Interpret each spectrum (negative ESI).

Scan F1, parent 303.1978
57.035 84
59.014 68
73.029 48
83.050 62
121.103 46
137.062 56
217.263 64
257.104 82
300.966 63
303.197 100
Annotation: Tentative composition C19H27O3-. This scan alone may not settle the call. Confidence 0.78. The spectrum may be mixed. tR 3.2 min. CE 28.
Annotated peaks: m/z 57.035 C3H5O-; m/z 59.014 C2H3O2-; m/z 73.029 C3H5O2-; m/z 83.050 C5H7O-; m/z 121.103 C9H13- loss of C10H14O3; m/z 137.062 C8H9O2- loss of C11H18O; m/z 303.197 C19H27O3- precursor

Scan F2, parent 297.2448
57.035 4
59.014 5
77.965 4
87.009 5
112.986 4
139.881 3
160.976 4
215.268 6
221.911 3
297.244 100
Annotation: The ion is C18H33O3-. This scan alone may not settle the call. The spectrum may be mixed. tR 3.2 min. CE 28.

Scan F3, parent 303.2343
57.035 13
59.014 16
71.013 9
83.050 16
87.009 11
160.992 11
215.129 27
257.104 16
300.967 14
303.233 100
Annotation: The ion is C20H31O2-. This scan alone may not settle the call. The spectrum may be mixed. tR 3.2 min. CE 28.

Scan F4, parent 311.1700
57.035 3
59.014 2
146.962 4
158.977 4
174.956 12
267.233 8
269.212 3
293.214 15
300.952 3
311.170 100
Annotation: Small ions: 59.014 C2H3O2-, 57.035 C3H5O-. The spectrum may be mixed. tR 3.2 min. CE 28.

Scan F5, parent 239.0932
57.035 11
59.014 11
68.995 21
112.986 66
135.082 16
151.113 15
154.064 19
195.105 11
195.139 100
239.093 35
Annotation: C12H15O5-; most likely C12H16O5 as [M-H]-. No structure assigned. Some main peaks are unassigned, so the spectrum may be mixed. The spectrum may be mixed. tR 3.2 min. CE 28.

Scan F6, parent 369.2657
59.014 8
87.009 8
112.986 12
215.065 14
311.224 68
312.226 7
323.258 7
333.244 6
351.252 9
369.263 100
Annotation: Ranked ion formulas (unconfirmed): C21H37O5- 0.86; C22H33N4O- 0.11. Under C21H37O5-: main product ions: 333.244 C21H33O3-, 311.224 C18H31O4-, 87.009 C3H3O3-, 59.014 C2H3O2-. The spectrum may be mixed. tR 3.2 min. CE 28.

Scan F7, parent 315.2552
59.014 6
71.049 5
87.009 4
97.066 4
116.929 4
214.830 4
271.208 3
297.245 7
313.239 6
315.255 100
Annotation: C18H35O4-; most likely C18H36O4 as [M-H]-. No structure assigned. The spectrum may be mixed. tR 3.2 min. CE 28.

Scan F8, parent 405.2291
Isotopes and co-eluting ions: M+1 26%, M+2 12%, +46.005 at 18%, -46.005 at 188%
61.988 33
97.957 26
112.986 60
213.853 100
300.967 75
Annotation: Tentative composition C23H33O6-. Another ion of the same compound would help confirm this. Some main peaks are unassigned, so the spectrum may be mixed. tR 3.2 min. CE 28.

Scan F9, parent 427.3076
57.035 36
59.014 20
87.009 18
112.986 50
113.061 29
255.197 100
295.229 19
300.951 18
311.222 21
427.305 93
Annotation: C24H43O6-; most likely C24H44O6 as [M-H]-. No structure assigned. Confidence 0.74. The spectrum may be mixed. tR 3.2 min. CE 28.
Annotated peaks: m/z 57.035 C3H5O-; m/z 59.014 C2H3O2-; m/z 87.009 C3H3O3-; m/z 113.061 C6H9O2-; m/z 255.197 C15H27O3- loss of C9H16O3; m/z 295.229 C18H31O3- loss of C6H12O3; m/z 311.222 C18H31O4- loss of C6H12O2; m/z 427.305 C24H43O6- precursor
Possible structures for C24H44O6 [M-H]- (probability): CCCCCC1OC(=O)C(C)C(O)C(C)C(O)C(C)CC(C)C(=O)C(C)C(O)C1C, p=0.09; CCC1OC(=O)C(C)C(O)C(C)C(O)C(C)CC(C)CC(C)C(=O)C(C)C(O)C1C, p=0.06; none of these, p=0.85

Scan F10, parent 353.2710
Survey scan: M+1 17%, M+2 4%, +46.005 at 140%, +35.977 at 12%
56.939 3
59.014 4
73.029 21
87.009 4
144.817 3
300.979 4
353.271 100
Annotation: Tentative composition C21H37O4-. Confidence 0.70. tR 3.2 min. CE 28.
Annotated peaks: m/z 59.014 C2H3O2-; m/z 73.029 C3H5O2-; m/z 87.009 C3H3O3-; m/z 353.271 C21H37O4- precursor

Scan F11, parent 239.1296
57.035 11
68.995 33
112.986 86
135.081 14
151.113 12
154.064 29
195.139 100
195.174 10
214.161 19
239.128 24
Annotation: Tentative composition C13H19O4-. Confidence 0.75. The spectrum may be mixed. tR 3.2 min. CE 28.
Annotated peaks: m/z 57.035 C3H5O- loss of C10H14O3; m/z 135.081 C9H11O- loss of C4H8O3; m/z 151.113 C10H15O- loss of C3H4O3; m/z 154.064 C8H10O3-•; m/z 195.139 C12H19O2- loss of CO2; m/z 239.128 C13H19O4- precursor

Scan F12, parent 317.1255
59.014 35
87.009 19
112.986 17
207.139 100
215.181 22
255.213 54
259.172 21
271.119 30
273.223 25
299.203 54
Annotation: Small ions: 87.009 C3H3O3-, 59.014 C2H3O2-. The spectrum may be mixed. tR 3.2 min. CE 28.

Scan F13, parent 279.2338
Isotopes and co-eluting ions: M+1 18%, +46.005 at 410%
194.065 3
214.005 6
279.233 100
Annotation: The ion is C18H31O2-. This scan alone may not settle the call. tR 3.2 min. CE 28.

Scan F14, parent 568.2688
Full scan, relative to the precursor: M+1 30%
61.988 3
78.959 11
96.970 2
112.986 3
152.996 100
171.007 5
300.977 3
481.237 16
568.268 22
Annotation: A weak lead: LPS 22:6, C28H44NO9P, [M-H]-. Confidence 0.55. tR 3.2 min. CE 28.
Annotated peaks: m/z 78.959 O3P-; m/z 152.996 C3H6O5P-; m/z 171.007 C3H8O6P-; m/z 481.237 C25H38O7P- loss of C3H5NO2; m/z 568.268 C28H43NO9P- precursor

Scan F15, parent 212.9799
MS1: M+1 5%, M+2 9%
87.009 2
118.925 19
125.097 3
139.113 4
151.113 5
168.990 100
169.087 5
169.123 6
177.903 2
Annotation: [M-H]- of C4HF7O2; probably PFBA, O=C(O)C(F)(F)C(F)(F)C(F)(F)F or a near isomer. Likely class: Alkyl halides. Confidence 0.83. tR 3.2 min. CE 28.
Annotated peaks: m/z 168.990 C3F7- loss of CO2
Possible structures for C4HF7O2 [M-H]- (probability): PFBA, O=C(O)C(F)(F)C(F)(F)C(F)(F)F, p=0.48; none of these, p=0.52

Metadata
Sample origin: Mus musculus
Mass spectrometer: Thermo Q Exactive HF hybrid Orbitrap
Study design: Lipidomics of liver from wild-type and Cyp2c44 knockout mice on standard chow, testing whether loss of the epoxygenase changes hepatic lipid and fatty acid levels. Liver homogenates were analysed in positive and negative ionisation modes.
Material: liver
Medium: standard chow diet
Title: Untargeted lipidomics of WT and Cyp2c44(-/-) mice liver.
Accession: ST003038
